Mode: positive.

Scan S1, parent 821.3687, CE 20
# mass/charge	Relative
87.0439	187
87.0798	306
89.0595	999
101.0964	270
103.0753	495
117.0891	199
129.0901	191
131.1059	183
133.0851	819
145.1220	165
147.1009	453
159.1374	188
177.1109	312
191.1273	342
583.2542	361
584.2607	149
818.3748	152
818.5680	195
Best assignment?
Tentative composition C46H53N4O10+. Another ion of the same compound would help confirm this. The spectrum may be mixed. RT 250 s.

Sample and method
Species: Homo sapiens
MS platform: Bruker Impact II QqTOF
Study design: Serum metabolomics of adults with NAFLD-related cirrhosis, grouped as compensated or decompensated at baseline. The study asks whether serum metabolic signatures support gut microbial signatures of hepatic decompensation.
Sample: clinical group: decompensated NAFLD-related cirrhosis; method: HILIC; SeQuant ZIC-pHILIC Column; Bruker Impact II QqTOF; material: serum; chromatography: HILIC; SeQuant ZIC-pHILIC Column
Dataset: Cirrhosis-related metabolomics study
